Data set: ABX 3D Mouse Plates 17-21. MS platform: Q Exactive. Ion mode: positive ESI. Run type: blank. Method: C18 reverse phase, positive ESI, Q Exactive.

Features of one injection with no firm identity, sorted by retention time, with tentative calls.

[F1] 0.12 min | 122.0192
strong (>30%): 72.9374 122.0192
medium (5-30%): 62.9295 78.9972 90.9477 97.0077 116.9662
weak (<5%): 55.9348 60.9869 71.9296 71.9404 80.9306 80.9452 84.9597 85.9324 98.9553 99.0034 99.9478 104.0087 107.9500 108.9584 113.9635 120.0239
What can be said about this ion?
Probably not a sample metabolite as such: magnesium adduct ion, MgC3H7O2Na+. This scan alone may not settle the call.

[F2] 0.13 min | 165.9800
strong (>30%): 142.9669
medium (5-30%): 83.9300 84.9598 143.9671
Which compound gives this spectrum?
Likely inorganic or metal-containing ion. This scan alone may not settle the call.

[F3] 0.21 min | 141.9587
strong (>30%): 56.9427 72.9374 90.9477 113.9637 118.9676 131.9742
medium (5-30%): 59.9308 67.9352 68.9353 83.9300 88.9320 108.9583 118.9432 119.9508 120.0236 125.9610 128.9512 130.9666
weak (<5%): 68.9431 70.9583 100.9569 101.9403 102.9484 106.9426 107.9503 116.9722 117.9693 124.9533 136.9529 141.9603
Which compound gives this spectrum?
Likely inorganic or metal-containing ion.

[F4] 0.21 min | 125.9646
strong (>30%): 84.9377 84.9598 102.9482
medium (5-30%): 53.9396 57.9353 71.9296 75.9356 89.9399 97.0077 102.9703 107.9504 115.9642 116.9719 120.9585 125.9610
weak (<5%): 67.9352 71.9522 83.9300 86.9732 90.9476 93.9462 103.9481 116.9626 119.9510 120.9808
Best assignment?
Likely inorganic or metal-containing ion.

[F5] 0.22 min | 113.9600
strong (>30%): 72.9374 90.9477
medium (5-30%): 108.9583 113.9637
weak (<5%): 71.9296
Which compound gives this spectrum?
Likely inorganic or metal-containing ion.

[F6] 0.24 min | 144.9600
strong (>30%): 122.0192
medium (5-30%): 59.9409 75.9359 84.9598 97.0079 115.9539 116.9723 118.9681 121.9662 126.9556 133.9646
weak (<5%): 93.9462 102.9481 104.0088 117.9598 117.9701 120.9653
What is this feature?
Likely inorganic or metal-containing ion.

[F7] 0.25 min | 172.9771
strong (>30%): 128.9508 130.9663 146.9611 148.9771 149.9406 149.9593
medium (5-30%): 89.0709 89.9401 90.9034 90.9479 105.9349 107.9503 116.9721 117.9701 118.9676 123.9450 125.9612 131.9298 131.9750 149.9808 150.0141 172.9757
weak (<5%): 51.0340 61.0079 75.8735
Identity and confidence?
Likely inorganic or metal-containing ion.

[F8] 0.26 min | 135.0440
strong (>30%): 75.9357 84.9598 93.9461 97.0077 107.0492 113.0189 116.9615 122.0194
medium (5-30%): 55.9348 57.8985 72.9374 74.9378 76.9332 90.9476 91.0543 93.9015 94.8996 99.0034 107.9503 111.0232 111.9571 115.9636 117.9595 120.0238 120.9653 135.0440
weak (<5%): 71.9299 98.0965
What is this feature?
Best ion formula, uncertain: C8H7O2+. This ion alone may not settle the call. Much of the strong signal is not assigned to this ion.

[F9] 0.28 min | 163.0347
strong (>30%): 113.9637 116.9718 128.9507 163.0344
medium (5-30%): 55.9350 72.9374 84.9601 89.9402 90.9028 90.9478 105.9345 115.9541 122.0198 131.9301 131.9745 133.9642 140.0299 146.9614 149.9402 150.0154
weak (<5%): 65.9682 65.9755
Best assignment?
Likely inorganic or metal-containing ion.

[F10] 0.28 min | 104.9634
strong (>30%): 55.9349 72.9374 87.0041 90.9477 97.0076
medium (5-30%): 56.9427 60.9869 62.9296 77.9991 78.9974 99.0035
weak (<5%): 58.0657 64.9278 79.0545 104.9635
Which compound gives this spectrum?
Likely inorganic or metal-containing ion. This scan alone may not settle the call.

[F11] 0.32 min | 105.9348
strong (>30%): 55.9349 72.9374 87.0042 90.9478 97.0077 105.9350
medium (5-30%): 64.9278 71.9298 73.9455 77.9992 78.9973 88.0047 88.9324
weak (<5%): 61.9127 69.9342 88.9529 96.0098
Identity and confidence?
Likely inorganic or metal-containing ion.

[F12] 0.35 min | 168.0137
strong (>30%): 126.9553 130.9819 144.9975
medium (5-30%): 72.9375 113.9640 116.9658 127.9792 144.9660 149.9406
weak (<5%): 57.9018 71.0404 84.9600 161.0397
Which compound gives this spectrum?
Likely inorganic or metal-containing ion.

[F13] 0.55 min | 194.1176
strong (>30%): 135.0440 [C8H7O2+ loss of C3H9N] 194.1175 [precursor]
medium (5-30%): 58.0657 [C3H8N+ loss of C8H8O2]
weak (<5%): 107.0491 111.9683 136.0476 164.0623 170.9148 188.9246
Identity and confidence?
Tentatively (4-carboxyphenyl)methyl-trimethylazanium, C[N+](C)(C)Cc1ccc(C(=O)O)cc1 (C11H16NO2, [M]+).
Candidates for C11H16NO2 [M]+, with the chance of each: (4-carboxyphenyl)methyl-trimethylazanium, C[N+](C)(C)Cc1ccc(C(=O)O)cc1 0.58; (3-carboxyphenyl)methyl-trimethylazanium, C[N+](C)(C)Cc1cccc(C(=O)O)c1 0.06; none of these 0.36

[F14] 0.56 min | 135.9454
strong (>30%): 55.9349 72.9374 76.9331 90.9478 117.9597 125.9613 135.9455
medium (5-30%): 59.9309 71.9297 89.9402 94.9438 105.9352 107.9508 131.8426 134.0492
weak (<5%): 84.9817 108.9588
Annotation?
Likely inorganic or metal-containing ion.

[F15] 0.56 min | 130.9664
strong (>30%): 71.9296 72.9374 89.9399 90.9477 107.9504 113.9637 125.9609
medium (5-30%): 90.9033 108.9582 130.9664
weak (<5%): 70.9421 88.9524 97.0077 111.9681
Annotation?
Likely inorganic or metal-containing ion.

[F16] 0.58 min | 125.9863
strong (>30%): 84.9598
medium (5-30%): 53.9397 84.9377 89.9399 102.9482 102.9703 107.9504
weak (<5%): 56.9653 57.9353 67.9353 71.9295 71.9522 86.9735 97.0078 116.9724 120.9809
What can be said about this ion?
Likely inorganic or metal-containing ion.
